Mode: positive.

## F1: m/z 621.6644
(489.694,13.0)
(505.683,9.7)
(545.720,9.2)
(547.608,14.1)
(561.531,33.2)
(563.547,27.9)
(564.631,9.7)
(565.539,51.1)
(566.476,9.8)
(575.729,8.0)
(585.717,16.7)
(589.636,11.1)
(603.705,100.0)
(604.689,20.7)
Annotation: Reads as inorganic or metal-containing ion. Eluted at 39.8 min.

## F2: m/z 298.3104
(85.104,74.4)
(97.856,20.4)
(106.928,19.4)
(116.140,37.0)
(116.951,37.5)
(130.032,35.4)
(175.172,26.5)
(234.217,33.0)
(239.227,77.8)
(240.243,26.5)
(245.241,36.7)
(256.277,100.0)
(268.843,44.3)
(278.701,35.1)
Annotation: Composition C19H40NO+; not identified further. Some main peaks are unassigned, so the spectrum may be mixed. Eluted at 40.0 min.

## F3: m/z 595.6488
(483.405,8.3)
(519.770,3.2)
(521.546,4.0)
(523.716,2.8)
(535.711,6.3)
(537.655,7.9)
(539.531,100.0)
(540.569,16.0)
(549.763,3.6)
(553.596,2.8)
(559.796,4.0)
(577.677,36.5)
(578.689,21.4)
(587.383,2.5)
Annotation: Reads as inorganic or metal-containing ion. Eluted at 40.8 min.

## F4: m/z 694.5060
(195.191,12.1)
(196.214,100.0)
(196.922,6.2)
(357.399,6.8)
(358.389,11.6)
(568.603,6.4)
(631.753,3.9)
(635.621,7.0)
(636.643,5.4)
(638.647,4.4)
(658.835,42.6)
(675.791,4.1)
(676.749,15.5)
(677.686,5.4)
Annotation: Reads as inorganic or metal-containing ion. Eluted at 41.7 min.

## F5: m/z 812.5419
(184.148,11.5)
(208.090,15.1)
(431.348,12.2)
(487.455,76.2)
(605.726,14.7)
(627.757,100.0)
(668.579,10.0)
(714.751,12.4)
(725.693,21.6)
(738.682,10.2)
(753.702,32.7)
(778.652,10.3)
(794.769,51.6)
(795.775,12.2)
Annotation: Tentative composition C44H79NO10P+. Some main peaks are unassigned, so the spectrum may be mixed. Eluted at 42.2 min.

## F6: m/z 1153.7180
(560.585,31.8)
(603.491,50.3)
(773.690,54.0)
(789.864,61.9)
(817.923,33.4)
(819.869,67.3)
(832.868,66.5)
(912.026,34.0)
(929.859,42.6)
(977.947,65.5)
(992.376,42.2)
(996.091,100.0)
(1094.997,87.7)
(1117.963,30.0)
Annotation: Tentative composition C57H105N2O21+. This ion alone may not settle the call. Some main peaks are unassigned, so the spectrum may be mixed. Eluted at 42.5 min.

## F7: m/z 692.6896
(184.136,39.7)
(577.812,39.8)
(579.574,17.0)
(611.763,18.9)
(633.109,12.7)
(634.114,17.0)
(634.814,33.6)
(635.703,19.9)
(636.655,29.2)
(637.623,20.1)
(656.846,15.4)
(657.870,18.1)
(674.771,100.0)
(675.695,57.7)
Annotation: Reads as inorganic or metal-containing ion. Eluted at 42.7 min.

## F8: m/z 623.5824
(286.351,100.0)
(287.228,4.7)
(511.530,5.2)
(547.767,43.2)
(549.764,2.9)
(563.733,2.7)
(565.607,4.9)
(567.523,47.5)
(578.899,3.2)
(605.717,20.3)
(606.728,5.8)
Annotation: Reads as inorganic or metal-containing ion. Eluted at 42.9 min.

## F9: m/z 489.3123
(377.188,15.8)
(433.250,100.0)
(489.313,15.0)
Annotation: Precursor loses C4H8 to 433.250. Candidate ion formulas, none certain: C29H46O4P+ (100% of fragment height). Eluted at 43.5 min.

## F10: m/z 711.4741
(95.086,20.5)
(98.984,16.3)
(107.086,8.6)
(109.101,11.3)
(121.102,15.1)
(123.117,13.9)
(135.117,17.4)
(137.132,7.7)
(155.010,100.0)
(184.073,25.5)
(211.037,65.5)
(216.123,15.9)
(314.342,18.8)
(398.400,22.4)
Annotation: Fragments with one fitting formula: 137.132 C10H17+, 135.117 C10H15+, 123.117 C9H15+, 121.102 C9H13+, 109.101 C8H13+, 107.086 C8H11+, 95.086 C7H11+. Eluted at 43.5 min.

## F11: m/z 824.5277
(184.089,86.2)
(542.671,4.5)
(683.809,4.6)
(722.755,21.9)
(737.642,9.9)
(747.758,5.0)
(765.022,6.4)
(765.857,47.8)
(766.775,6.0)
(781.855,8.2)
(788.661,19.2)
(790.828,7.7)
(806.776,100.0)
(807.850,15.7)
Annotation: Tentative composition C41H79NO13P+. This ion alone may not settle the call. Some main peaks are unassigned, so the spectrum may be mixed. Eluted at 43.8 min.

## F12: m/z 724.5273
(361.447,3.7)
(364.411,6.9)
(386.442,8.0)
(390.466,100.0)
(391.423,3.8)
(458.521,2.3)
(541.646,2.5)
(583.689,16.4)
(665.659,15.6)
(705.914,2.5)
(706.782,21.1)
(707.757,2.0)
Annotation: Composition C41H75NO7P+; not identified further. This scan alone may not settle the call. Some main peaks are unassigned, so the spectrum may be mixed. Eluted at 44.3 min.

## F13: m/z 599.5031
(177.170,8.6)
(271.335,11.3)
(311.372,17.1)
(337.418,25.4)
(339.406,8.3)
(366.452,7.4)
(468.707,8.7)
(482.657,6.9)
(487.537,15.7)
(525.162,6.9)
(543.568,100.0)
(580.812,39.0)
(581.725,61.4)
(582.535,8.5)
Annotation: Reads as inorganic or metal-containing ion. Eluted at 44.3 min.

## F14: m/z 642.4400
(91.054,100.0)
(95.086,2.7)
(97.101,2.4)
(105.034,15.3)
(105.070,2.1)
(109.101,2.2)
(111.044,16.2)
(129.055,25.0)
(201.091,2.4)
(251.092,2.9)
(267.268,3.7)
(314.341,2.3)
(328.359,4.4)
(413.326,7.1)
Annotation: Fragments with one fitting formula: 129.055 C6H9O3+, 111.044 C6H7O2+, 91.054 C7H7+. Candidate ion formulas, none certain: C35H66NO5P2+ (97% of fragment height). Eluted at 45.3 min.

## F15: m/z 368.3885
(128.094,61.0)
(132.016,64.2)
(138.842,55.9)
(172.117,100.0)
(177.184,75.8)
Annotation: Tentative composition C24H50NO+. Some main peaks are unassigned, so the spectrum may be mixed. Eluted at 45.6 min.

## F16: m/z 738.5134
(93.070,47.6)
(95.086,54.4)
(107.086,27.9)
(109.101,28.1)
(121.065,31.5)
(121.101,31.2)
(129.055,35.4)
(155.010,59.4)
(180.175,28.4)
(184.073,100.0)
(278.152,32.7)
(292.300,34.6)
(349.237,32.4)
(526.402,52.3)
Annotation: Fragments with one fitting formula: 129.055 C6H9O3+, 121.101 C9H13+, 109.101 C8H13+, 107.086 C8H11+, 95.086 C7H11+, 93.070 C7H9+. Eluted at 45.7 min.

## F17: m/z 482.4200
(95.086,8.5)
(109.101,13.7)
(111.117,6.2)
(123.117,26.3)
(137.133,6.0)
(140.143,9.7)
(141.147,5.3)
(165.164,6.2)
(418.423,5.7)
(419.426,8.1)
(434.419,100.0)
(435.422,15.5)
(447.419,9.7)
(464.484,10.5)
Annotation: Precursor loses CH4S to 434.419. Fragments with one fitting formula: 165.164 C12H21+, 140.143 C9H18N+, 137.133 C10H17+, 123.117 C9H15+, 111.117 C8H15+, 109.101 C8H13+, 95.086 C7H11+. Eluted at 46.6 min.

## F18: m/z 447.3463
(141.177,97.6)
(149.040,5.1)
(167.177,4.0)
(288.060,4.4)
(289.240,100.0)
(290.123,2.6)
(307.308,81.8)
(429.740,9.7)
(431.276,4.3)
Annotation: Tentative composition C28H47O4+. This scan alone may not settle the call. Some main peaks are unassigned, so the spectrum may be mixed. Eluted at 47.0 min.

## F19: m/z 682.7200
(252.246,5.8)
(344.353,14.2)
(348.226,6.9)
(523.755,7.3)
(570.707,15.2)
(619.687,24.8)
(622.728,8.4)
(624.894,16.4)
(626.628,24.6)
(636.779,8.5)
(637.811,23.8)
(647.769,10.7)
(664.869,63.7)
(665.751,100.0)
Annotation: Reads as inorganic or metal-containing ion. Eluted at 48.1 min.

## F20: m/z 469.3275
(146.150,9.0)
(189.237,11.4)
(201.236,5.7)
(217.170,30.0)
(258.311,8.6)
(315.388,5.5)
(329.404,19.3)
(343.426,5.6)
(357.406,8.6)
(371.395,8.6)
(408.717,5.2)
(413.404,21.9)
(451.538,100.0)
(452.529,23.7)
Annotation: Tentative composition C28H46NaO4+. This ion alone may not settle the call. Eluted at 48.3 min.

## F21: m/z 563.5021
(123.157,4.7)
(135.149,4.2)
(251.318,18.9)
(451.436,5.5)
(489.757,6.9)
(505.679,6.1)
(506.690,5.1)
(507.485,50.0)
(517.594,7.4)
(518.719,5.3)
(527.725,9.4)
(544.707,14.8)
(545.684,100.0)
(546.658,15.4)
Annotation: Reads as inorganic or metal-containing ion. Eluted at 48.4 min.

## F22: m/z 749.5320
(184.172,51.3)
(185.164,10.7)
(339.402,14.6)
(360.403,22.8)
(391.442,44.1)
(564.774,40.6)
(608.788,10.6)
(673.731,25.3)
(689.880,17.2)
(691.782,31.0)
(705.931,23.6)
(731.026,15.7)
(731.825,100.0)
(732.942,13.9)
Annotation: Tentative composition C40H78O10P+. This ion alone may not settle the call. Some main peaks are unassigned, so the spectrum may be mixed. Eluted at 48.5 min.

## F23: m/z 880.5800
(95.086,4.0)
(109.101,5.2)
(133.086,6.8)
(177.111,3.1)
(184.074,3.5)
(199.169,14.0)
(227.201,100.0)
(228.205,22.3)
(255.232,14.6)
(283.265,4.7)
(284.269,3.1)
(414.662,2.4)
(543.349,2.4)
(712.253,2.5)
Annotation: Fragments with one fitting formula: 133.086 C6H13O3+, 109.101 C8H13+. Eluted at 49.1 min.

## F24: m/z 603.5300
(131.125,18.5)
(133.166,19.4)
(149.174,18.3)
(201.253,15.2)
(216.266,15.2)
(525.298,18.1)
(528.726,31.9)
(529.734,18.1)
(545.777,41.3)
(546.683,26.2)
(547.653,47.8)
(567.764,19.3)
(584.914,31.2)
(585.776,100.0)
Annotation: Reads as inorganic or metal-containing ion. Eluted at 49.1 min.

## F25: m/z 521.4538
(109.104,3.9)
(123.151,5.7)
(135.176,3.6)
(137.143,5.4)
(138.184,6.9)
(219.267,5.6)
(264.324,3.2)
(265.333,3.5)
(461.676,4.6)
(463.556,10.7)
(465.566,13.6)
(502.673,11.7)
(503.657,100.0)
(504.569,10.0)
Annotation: Composition C33H61O4+; not identified further. This scan alone may not settle the call. Eluted at 49.4 min.

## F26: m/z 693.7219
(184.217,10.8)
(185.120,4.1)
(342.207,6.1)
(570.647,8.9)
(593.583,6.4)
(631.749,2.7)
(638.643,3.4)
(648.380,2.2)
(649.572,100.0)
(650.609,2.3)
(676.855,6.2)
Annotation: Reads as inorganic or metal-containing ion. Eluted at 49.5 min.

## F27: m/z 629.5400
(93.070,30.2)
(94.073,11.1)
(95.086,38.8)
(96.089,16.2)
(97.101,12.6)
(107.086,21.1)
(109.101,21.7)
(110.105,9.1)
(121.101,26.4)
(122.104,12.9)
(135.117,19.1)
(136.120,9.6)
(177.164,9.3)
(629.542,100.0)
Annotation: Fragments with one fitting formula: 135.117 C10H15+, 121.101 C9H13+, 109.101 C8H13+, 107.086 C8H11+, 97.101 C7H13+, 95.086 C7H11+, 93.070 C7H9+. Eluted at 49.7 min.

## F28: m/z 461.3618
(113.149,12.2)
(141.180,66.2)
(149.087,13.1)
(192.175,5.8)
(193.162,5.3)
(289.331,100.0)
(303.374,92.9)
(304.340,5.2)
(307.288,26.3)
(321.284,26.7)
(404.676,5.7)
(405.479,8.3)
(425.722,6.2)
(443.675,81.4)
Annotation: Composition C29H49O4+; not identified further. This scan alone may not settle the call. Some main peaks are unassigned, so the spectrum may be mixed. Eluted at 50.7 min.

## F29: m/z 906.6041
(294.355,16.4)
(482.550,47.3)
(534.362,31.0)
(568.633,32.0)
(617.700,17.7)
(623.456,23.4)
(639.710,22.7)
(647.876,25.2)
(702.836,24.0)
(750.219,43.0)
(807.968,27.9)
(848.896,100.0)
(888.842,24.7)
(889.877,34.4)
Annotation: Tentative composition C47H89NO13P+. Some main peaks are unassigned, so the spectrum may be mixed. Eluted at 53.8 min.

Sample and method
Organism: Homo sapiens
Mass spectrometer: LTQ Orbitrap Velos
Sample metadata: treatment: icMERS-CoV infection; time: 12 h; material: primary human airway epithelial cells; method: lipidomics LC-MS/MS positive mode, HSS T3 column, LTQ Orbitrap Velos
Project: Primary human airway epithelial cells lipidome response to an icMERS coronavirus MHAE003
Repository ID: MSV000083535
